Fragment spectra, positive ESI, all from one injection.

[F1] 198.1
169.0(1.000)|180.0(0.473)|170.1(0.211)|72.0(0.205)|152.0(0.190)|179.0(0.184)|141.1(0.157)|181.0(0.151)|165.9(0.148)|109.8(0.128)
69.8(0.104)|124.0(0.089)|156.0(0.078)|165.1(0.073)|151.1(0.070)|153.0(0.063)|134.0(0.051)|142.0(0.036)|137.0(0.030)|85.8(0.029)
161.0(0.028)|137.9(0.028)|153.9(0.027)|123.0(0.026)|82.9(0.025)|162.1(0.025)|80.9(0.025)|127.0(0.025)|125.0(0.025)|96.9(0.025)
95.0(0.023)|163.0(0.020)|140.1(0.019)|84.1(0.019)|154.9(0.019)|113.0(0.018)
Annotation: Best ion formula, uncertain: C8H12N3O3+. The call may need more than this one scan. Retention time: 288 s.

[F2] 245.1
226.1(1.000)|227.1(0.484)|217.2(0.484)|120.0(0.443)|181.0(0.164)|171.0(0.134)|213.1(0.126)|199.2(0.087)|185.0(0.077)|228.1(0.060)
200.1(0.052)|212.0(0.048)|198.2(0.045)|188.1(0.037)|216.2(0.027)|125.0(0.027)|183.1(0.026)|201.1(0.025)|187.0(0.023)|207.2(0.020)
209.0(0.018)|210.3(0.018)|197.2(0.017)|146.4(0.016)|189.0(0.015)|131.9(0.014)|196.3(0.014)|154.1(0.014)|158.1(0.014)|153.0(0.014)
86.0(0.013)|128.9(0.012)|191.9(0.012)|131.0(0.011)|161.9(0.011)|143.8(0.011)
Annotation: Best ion formula, uncertain: C12H14NaO4+. The call may need more than this one scan. Retention time: 289 s.

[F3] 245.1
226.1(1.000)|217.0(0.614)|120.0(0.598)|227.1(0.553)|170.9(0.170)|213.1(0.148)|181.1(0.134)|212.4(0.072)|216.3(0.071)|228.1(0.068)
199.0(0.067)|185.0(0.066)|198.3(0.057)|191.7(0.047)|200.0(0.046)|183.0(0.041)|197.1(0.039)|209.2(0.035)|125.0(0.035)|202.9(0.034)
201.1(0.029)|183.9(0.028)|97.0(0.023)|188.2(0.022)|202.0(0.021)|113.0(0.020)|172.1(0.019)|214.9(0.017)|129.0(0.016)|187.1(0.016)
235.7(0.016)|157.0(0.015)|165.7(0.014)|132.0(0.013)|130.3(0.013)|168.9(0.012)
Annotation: Best ion formula, uncertain: C12H14NaO4+. The call may need more than this one scan. Retention time: 295 s.

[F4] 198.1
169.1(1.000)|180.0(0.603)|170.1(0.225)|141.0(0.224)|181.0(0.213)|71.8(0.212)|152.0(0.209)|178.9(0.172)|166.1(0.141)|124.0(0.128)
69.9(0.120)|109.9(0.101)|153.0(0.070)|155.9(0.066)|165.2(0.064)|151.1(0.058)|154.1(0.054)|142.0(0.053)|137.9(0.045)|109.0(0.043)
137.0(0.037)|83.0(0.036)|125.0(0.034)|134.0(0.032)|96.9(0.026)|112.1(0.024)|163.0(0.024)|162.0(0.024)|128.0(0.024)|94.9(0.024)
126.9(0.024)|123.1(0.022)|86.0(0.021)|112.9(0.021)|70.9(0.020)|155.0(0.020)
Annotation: Best ion formula, uncertain: C8H12N3O3+. The call may need more than this one scan. Retention time: 305 s.

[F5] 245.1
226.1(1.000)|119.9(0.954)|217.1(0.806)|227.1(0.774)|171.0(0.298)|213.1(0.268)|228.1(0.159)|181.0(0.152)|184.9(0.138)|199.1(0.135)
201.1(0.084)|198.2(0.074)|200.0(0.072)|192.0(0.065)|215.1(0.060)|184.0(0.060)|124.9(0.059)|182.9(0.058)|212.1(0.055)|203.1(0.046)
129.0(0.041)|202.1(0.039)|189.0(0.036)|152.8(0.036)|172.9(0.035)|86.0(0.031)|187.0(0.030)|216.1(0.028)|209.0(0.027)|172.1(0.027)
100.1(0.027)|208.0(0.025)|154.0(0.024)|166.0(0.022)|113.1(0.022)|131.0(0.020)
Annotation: Best ion formula, uncertain: C12H14NaO4+. The call may need more than this one scan. Retention time: 312 s.

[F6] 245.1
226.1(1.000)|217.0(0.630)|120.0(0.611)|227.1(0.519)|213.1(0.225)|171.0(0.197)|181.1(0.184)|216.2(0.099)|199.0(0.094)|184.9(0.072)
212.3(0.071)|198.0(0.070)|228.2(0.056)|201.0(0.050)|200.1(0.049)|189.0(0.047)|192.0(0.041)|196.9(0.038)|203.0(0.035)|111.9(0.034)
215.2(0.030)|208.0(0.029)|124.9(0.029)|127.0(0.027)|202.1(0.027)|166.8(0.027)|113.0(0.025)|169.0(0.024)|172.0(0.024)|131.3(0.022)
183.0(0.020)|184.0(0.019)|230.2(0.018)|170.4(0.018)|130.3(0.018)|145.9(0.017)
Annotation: Best ion formula, uncertain: C12H14NaO4+. The call may need more than this one scan. Retention time: 327 s.

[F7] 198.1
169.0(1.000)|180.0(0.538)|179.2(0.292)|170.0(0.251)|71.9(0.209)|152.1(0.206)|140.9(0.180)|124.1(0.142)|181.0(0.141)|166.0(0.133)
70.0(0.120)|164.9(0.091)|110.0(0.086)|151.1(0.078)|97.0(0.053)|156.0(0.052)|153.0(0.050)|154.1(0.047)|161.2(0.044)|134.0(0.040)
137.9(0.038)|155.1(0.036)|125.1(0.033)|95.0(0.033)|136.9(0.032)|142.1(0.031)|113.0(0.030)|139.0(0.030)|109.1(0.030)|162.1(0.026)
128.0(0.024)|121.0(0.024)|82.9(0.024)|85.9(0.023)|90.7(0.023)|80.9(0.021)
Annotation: Best ion formula, uncertain: C8H12N3O3+. The call may need more than this one scan. Retention time: 328 s.

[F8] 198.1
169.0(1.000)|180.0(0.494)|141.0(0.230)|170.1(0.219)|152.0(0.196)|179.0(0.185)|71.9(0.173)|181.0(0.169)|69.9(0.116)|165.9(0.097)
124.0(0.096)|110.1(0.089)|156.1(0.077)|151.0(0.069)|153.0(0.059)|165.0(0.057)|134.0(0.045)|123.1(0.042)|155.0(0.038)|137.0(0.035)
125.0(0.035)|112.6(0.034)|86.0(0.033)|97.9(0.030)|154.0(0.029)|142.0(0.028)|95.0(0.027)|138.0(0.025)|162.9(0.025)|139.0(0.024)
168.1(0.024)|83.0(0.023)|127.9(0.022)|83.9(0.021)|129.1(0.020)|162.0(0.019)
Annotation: Best ion formula, uncertain: C8H12N3O3+. The call may need more than this one scan. Retention time: 340 s.

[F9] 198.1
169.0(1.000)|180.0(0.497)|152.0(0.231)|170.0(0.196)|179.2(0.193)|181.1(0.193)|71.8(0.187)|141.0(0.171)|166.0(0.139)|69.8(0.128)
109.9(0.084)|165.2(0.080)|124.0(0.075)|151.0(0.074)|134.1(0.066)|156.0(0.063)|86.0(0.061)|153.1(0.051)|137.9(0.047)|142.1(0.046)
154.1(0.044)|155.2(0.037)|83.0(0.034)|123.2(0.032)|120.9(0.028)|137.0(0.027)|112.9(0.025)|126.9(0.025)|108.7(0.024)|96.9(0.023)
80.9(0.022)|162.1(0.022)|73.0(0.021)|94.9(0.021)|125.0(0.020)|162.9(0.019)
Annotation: Best ion formula, uncertain: C8H12N3O3+. The call may need more than this one scan. Retention time: 348 s.

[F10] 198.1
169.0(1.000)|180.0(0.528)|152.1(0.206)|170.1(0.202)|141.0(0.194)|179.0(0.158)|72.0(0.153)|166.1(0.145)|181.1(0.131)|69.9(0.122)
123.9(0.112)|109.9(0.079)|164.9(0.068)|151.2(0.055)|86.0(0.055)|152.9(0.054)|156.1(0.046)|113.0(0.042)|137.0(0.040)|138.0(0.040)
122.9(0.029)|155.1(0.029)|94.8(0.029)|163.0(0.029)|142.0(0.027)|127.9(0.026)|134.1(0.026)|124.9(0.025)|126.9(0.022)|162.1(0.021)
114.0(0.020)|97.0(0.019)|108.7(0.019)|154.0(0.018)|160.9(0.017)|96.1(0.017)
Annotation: Best ion formula, uncertain: C8H12N3O3+. The call may need more than this one scan. Retention time: 357 s.

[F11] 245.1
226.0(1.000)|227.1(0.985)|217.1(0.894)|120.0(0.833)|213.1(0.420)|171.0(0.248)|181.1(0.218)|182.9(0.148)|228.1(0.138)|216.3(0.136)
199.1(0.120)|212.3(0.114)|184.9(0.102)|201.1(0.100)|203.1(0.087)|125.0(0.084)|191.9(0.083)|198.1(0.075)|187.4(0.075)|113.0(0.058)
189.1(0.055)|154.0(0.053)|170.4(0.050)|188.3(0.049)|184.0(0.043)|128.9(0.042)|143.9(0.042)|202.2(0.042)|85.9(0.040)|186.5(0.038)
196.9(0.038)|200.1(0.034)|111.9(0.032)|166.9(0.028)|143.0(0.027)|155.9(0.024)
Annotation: Best ion formula, uncertain: C12H14NaO4+. The call may need more than this one scan. Retention time: 358 s.

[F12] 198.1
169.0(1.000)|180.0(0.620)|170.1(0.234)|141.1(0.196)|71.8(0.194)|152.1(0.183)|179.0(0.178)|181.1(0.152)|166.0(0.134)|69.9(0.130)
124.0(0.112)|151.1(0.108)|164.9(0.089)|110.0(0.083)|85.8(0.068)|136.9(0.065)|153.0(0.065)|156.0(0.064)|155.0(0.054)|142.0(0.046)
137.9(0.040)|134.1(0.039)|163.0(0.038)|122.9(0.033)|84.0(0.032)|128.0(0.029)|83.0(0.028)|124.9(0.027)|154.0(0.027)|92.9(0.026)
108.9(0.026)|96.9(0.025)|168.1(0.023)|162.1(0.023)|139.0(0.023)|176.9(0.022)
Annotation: Best ion formula, uncertain: C8H12N3O3+. The call may need more than this one scan. Retention time: 366 s.

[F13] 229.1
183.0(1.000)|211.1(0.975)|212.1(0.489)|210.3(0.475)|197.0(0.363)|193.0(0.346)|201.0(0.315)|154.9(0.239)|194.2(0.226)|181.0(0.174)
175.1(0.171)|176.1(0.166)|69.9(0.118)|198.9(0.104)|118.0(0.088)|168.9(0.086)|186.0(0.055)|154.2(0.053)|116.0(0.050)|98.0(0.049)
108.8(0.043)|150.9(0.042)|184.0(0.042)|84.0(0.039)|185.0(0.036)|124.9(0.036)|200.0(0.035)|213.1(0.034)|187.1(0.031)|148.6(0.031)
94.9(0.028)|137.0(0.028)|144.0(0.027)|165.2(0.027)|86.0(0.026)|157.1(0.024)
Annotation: Best ion formula, uncertain: C14H17N2O+. The call may need more than this one scan. Retention time: 368 s.

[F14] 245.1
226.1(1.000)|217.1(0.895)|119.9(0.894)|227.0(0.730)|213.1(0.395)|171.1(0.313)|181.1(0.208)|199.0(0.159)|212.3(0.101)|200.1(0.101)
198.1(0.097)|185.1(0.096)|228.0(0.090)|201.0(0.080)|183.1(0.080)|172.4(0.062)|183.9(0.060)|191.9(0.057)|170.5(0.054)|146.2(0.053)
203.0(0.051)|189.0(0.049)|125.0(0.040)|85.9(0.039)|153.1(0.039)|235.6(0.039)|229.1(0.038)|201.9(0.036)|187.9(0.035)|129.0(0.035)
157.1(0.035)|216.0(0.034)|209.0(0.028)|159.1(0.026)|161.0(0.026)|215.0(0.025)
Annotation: Best ion formula, uncertain: C12H14NaO4+. The call may need more than this one scan. Retention time: 381 s.

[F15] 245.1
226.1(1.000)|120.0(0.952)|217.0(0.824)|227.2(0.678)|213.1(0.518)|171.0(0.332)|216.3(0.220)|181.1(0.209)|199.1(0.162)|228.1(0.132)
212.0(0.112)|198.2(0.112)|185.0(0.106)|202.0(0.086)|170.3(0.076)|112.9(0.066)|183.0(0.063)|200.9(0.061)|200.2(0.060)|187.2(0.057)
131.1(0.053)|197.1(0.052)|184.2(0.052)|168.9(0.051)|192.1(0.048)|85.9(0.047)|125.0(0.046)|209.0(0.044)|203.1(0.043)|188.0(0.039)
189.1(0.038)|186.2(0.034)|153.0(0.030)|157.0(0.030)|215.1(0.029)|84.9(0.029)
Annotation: Best ion formula, uncertain: C12H14NaO4+. The call may need more than this one scan. Retention time: 390 s.

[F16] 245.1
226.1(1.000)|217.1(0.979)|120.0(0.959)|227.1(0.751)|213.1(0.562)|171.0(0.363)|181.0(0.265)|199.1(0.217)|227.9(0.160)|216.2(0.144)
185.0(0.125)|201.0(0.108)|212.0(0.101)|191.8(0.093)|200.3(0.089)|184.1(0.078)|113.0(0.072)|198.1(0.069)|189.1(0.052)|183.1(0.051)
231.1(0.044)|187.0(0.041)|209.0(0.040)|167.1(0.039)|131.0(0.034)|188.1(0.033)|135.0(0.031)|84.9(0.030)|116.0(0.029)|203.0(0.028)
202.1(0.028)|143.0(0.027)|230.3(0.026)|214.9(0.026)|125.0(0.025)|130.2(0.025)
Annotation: Best ion formula, uncertain: C12H14NaO4+. The call may need more than this one scan. Retention time: 396 s.

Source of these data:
Study organism: Staphylococcus aureus
MS platform: LTQ Orbitrap XL
Preparation in this study: Staphylococcus aureus culture extracts analysed by UPLC-MS on an LTQ Orbitrap XL.
Project: Targeted and Untargeted Analysis of Secondary Metabolites to Monitor Growth and Quorum Sensing Inhibition for Methicillin-resistant Staphylococcus aureus (MRSA)
Keywords: virulence, agr quorum sensing, biochemometrics
Repository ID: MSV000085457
